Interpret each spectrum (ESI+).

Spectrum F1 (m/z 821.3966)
- over 60%: 97.0764 [C5H9N2+] / 98.0843 / 99.0922 [C5H11N2+]
- 25 to 60%: 70.0657 [C4H8N+] / 101.1078 [C5H13N2+]
- 5 to 25%: 58.0659 [C3H8N+] / 109.0655 [C7H9O+] / 303.3111 / 303.3467 / 397.1512 [C20H21N4O5+]
-> Tentatively COC1C=COC2(C)Oc3c(C)c(O)c4c(c3C2=O)C(=O)C(C=NN2CCN(C)CC2)=C(NC(=O)C(C)=CC=CC(C)C(O)C(C)C(O)C(C)C(OC(C)=O)C1C)C4=O or a related isomer (C43H56N4O12, [M+H]+). Class: Naphthofurans. (p = 0.52). It comes off at 6.7 min.
Candidates for C43H56N4O12 [M+H]+, with the chance of each: COC1C=COC2(C)Oc3c(C)c(O)c4c(c3C2=O)C(=O)C(C=NN2CCN(C)CC2)=C(NC(=O)C(C)=CC=CC(C)C(O)C(C)C(O)C(C)C(OC(C)=O)C1C)C4=O, p=0.37; other, p=0.63

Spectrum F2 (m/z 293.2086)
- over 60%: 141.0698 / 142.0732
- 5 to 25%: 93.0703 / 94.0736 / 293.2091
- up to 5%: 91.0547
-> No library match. No formula scored well. Small ions: 93.0703 C7H9+. It comes off at 6.6 min.

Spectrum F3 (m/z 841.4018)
- over 60%: 135.1042 [C9H13N+•] / 189.1151 [C12H15NO+•]
- 25 to 60%: 122.0966 [C8H12N+] / 161.0836 [C10H11NO+•] / 188.1065 [C12H14NO+] / 234.1281 [C17H16N+] / 339.1705 [C20H23N2O3+] / 457.2323 [C22H35NO9+•] / 781.3825 [C44H53N4O9+ (C2H4O2 lost)] / 841.4033 [precursor]
-> Ion C46H57N4O11+, likely [M+H]+ of C46H56N4O11; structure open. (p = 0.78). It comes off at 6.2 min.
Candidates for C46H56N4O11 [M+H]+, with the chance of each: CCC(=O)C(O)C1CN(C=O)CCc2c([nH]c3ccccc23)C(C(=O)OC)(c2cc3c(cc2OC)N(C)C2C(O)(C(=O)OC)C(OC(C)=O)C4(CC)C=CCN5CCC32C54)C1, p=0.14; CCC1(O)CC2CC(C(=O)OC)(c3cc4c(cc3OC)N(C=O)C3C(O)(C(=O)OC)C(OC(C)=O)C5(CC)C=CCN6CCC43C65)c3[nH]c4ccccc4c3CC[N+]([O-])(C2)C1, p=0.06; CCC1(O)CN2CCc3c([nH]c4ccccc34)C(C(=O)OC)(c3cc4c(cc3OC)N(C)C3C(O)(C(=O)OC)C(OC(C)=O)C5(CC)C=CCN6CCC43C65)CC(C2=O)C1O, p=0.05; other, p=0.75

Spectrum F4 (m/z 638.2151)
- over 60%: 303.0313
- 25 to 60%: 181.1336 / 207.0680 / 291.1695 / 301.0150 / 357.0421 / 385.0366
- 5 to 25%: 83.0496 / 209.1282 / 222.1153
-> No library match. No formula scored well. Small ions: 83.0496 C5H7O+. It comes off at 6.2 min.

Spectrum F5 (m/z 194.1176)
- over 60%: 135.0441 [C8H7O2+ (C3H9N lost)] / 194.1176 [precursor]
- 25 to 60%: 58.0657 [C3H8N+]
- 5 to 25%: 58.0629 / 141.9708 / 142.9781 / 156.9578 / 170.9729 / 170.9969
- up to 5%: 111.0546
-> Tentatively (4-carboxyphenyl)methyl-trimethylazanium, C[N+](C)(C)Cc1ccc(C(=O)O)cc1 (C11H16NO2, [M]+). This scan alone may not settle the call. (p = 0.53). It comes off at 6.3 min.
Candidates for C11H16NO2 [M]+, with the chance of each: (4-carboxyphenyl)methyl-trimethylazanium, C[N+](C)(C)Cc1ccc(C(=O)O)cc1, p=0.53; (3-carboxyphenyl)methyl-trimethylazanium, C[N+](C)(C)Cc1cccc(C(=O)O)c1, p=0.06; other, p=0.41

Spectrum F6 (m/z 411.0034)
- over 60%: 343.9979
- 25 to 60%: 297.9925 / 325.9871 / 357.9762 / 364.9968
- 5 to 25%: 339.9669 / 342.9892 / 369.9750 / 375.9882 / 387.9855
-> Reads as inorganic or metal-containing ion. (p = 0.80). It comes off at 6.8 min.

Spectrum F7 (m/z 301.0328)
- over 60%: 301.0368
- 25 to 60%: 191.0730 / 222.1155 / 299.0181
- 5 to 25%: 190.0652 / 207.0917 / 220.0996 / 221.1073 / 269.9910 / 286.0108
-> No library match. Tentative formulas, best first: C15H14BrN2+, score 0.29. Mass differences fit CH5N to 269.9910. It comes off at 6.6 min.

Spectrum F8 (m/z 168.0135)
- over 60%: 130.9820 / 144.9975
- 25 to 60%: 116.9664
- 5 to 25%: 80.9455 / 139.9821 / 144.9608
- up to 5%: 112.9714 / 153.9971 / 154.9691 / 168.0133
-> Reads as inorganic or metal-containing ion. (p = 0.80). It comes off at 6.4 min.

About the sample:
Mass spectrometer: Q Exactive HF
Preparation in this study: Natural product standards at 5 ug/mL; DDA LC-MS/MS on Q Exactive HF with stepped normalized collision energy 20-30-40.
Study design: Test data set of natural product standards analysed by DDA LC-MS/MS for a mass spectrometry seminar. Runs are replicate injections at one concentration with stepped collision energy.
Run details: material: natural product standards; method: DDA, stepped NCE 20-30-40, Q Exactive HF; dose: 5 ug/mL; run type: standard
Project: CMFI Mass Spec Seminar Test Data
Tags: Natural Products
